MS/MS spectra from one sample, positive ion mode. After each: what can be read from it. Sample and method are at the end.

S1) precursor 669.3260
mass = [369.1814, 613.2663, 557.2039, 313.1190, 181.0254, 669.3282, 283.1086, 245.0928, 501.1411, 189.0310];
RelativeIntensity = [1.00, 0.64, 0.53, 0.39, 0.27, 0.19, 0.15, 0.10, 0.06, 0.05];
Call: Ranked ion formulas (unconfirmed): C41H46N2NaO5+, score 0.30. Neutral losses: C4H8 to 613.2663. Eluted at 25.6 min.

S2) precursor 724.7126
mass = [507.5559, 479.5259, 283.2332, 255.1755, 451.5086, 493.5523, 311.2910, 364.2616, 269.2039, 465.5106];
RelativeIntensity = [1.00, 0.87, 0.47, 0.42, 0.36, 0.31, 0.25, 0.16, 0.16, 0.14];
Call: Ion formula probably C46H94NO4+. This scan alone may not settle the call. Eluted at 72.0 min.

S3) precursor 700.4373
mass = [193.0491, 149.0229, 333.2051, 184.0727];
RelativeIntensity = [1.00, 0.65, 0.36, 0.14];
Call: Ranked ion formulas (unconfirmed): C40H62NO9+, score 0.70. If right, neutral C40H61NO9, [M+H]+. Under C40H62NO9+: fragment formulas: 333.2051 C20H29O4+, 193.0491 C10H9O4+, 149.0229 C8H5O3+. Eluted at 37.3 min.

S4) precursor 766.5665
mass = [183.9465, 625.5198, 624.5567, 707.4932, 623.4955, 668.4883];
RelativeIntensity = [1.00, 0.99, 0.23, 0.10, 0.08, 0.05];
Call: Ion formula probably C44H81NO7P+. This scan alone may not settle the call. Eluted at 51.9 min.

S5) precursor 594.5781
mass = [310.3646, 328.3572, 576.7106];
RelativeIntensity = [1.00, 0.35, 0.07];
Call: Ion formula probably C38H76NO3+. This scan alone may not settle the call. Some main peaks are unassigned, so the spectrum may be mixed. Eluted at 64.0 min.

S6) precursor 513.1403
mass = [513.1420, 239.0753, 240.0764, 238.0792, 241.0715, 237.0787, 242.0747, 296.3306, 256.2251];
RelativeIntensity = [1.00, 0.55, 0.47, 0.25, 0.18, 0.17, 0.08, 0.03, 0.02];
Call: Ranked ion formulas (unconfirmed): C24H25N4O7S+, score 0.10. Eluted at 38.0 min.

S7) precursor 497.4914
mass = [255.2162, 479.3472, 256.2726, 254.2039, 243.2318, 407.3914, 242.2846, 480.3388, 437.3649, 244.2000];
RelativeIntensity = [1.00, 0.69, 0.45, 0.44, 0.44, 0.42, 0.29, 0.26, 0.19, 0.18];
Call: Ion formula probably C31H63N2O2+. The selected precursor is its M+2 isotope peak. Eluted at 21.0 min.

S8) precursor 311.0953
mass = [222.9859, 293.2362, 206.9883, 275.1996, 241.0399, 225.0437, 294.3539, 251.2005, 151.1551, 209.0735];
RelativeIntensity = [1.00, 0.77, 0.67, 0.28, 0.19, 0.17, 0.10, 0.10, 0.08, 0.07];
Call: Reads as siloxane background ion. This scan alone may not settle the call. Confidence 0.93. Eluted at 48.1 min.

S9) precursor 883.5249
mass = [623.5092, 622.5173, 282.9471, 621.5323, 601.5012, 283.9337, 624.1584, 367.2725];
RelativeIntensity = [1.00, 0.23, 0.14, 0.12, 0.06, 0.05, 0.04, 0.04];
ann = ["C34H71O9+", "C38H70O6+•", "C6H4O11P+", "", "C35H69O7+", "", "", ""]
Call: Tentatively the lipid PI 38:6 (C47H79O13P, [M+H]+). Another ion of the same compound would help confirm this. Confidence 0.61. Eluted at 44.3 min.

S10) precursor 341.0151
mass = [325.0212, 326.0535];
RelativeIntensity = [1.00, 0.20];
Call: Ion formula probably C12H10N2O8P+. Eluted at 55.7 min.

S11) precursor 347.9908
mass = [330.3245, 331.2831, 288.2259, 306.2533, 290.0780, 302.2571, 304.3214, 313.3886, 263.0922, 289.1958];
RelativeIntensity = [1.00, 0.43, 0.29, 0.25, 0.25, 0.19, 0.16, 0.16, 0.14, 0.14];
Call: No confident match or formula. Eluted at 81.6 min.

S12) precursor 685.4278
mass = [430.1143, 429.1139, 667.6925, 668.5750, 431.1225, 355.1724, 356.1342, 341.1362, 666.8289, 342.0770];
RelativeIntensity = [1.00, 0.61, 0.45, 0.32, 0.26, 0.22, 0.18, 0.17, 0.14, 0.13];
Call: Ion formula probably C42H63NaO4P+. Another ion of the same compound would help confirm this. Eluted at 77.4 min.

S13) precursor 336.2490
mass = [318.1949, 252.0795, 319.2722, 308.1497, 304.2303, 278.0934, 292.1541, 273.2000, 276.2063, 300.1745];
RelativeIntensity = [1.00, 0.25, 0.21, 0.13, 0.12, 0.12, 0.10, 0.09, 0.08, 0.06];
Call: Ion formula probably C18H35NNaO3+. Some main peaks are unassigned, so the spectrum may be mixed. Eluted at 5.9 min.

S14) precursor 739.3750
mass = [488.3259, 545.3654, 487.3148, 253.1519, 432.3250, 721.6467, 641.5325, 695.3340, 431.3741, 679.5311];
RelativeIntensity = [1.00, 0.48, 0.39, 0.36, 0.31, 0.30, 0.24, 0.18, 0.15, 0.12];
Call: Ranked ion formulas (unconfirmed): C40H55N2O11+, score 0.19. Eluted at 16.3 min.

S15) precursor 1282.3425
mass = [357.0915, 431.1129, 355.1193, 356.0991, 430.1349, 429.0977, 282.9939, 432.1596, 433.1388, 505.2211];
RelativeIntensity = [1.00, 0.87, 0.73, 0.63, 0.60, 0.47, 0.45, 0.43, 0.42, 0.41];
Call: Reads as siloxane background ion. This scan alone may not settle the call. Confidence 0.93. Eluted at 70.1 min.

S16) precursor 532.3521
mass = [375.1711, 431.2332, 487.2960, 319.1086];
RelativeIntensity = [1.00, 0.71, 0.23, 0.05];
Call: Ranked ion formulas (unconfirmed): C31H51NO4P+, score 0.21. Neutral losses: C2H7N to 487.2960. Eluted at 16.0 min.

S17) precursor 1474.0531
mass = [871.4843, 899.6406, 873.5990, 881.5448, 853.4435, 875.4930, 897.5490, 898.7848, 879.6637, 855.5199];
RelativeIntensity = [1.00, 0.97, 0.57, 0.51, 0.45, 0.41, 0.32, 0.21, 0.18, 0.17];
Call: Ion formula probably C81H152NO17P2+. The selected precursor is its M+1 isotope peak. Eluted at 68.5 min.

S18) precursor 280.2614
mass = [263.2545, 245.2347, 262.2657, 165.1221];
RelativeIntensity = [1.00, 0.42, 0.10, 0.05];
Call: Ion formula probably C18H34NO+. Some main peaks are unassigned, so the spectrum may be mixed. Eluted at 20.2 min.

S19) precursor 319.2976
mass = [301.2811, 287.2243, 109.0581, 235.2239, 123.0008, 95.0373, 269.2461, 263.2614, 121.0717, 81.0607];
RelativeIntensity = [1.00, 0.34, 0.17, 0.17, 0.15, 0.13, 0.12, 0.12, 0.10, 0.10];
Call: The ion is C22H39O+. This scan alone may not settle the call. Some main peaks are unassigned, so the spectrum may be mixed. Eluted at 32.4 min.

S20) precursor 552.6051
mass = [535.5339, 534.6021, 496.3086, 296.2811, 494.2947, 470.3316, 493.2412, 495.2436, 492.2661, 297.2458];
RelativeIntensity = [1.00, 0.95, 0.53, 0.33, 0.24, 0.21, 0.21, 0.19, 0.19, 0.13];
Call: Ion formula probably C37H78NO+. This scan alone may not settle the call. Eluted at 82.0 min.

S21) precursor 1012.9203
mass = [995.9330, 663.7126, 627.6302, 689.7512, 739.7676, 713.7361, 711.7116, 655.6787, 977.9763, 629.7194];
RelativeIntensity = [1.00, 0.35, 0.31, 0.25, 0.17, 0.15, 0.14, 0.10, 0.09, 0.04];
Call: Ion formula probably C65H122NO6+. Eluted at 73.6 min.

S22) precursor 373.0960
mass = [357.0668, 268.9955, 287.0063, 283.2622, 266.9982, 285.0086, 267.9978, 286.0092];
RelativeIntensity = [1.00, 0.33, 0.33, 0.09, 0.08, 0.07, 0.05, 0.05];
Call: Ranked ion formulas (unconfirmed): C13H17N4O9+, score 0.27. Eluted at 21.8 min.

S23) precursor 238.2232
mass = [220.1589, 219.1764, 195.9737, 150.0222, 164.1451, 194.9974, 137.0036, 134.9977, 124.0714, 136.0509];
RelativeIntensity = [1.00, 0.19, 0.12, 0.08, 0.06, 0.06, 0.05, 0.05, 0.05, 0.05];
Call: Ion formula probably C16H29O+. The selected precursor is its M+1 isotope peak. Eluted at 20.9 min.

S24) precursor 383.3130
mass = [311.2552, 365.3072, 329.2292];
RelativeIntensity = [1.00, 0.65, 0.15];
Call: The ion is C23H43O4+. This scan alone may not settle the call. Eluted at 35.3 min.

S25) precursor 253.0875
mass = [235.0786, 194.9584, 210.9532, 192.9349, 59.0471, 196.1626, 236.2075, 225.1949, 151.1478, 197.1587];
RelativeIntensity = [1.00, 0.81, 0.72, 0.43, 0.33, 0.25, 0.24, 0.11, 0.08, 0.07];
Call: Neutral losses: H2O to 235.0786. Eluted at 40.1 min.

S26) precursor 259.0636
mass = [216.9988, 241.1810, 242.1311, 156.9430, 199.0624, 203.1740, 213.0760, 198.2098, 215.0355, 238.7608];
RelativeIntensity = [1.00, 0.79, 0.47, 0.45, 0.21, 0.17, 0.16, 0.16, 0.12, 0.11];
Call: No annotation. Eluted at 83.0 min.

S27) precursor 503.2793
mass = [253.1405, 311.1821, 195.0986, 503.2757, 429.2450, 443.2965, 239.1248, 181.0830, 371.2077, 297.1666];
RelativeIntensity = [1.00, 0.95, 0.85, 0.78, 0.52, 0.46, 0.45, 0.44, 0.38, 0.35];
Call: Ranked ion formulas (unconfirmed): C23H44NaO10+, score 0.21. Eluted at 5.2 min.

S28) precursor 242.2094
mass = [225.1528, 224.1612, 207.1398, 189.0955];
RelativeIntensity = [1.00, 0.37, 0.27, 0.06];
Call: Ion formula probably C14H28NO2+. This scan alone may not settle the call. Some main peaks are unassigned, so the spectrum may be mixed. Eluted at 8.3 min.

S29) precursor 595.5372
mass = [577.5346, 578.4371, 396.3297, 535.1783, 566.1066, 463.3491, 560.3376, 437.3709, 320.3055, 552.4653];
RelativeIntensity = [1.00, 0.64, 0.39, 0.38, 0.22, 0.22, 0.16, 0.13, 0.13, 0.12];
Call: Ion formula probably C36H71N2O4+. Eluted at 13.9 min.

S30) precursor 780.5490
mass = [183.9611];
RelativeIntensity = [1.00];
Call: Ion formula probably C44H79NO8P+. Some main peaks are unassigned, so the spectrum may be mixed. Eluted at 48.8 min.

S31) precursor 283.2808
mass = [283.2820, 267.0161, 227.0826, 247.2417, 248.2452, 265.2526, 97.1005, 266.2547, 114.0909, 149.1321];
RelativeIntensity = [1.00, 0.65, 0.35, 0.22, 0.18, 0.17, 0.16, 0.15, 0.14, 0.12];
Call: The ion is C18H36NO+. The selected precursor is its M+1 isotope peak. Eluted at 16.5 min.

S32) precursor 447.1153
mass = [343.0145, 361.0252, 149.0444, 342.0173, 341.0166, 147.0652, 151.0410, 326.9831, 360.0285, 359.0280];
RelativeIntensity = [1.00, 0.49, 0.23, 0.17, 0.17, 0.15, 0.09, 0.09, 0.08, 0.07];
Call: Small ions: 149.0444 C5H9O5+, 147.0652 C6H11O4+. Eluted at 26.9 min.

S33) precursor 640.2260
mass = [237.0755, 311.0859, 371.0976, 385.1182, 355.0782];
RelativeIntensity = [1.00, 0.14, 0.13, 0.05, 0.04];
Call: Ranked ion formulas (unconfirmed): C35H34N3O9+, score 0.09. Eluted at 57.9 min.

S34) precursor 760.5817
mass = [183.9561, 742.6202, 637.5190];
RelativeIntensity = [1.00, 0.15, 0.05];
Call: The ion is C42H83NO8P+. This scan alone may not settle the call. Confidence 0.90. Eluted at 40.8 min.

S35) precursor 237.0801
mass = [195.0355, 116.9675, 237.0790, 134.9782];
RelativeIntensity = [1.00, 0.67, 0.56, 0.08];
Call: Reads as calcium adduct ion (CaC8H21O3S+). Confidence 0.93. Eluted at 27.4 min.

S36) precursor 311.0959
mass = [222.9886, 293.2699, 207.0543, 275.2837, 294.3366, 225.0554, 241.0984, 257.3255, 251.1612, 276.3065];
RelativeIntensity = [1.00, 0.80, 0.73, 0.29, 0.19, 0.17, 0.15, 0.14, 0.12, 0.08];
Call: Reads as siloxane background ion. This scan alone may not settle the call. Confidence 0.93. Eluted at 38.2 min.

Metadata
Organism: Homo sapiens
Mass spectrometer: LTQ Orbitrap Velos
Material: Calu-3 2B4 cells
Treatment: mock infection
Time: 7 hours
Method: lipidomics, positive mode
Study: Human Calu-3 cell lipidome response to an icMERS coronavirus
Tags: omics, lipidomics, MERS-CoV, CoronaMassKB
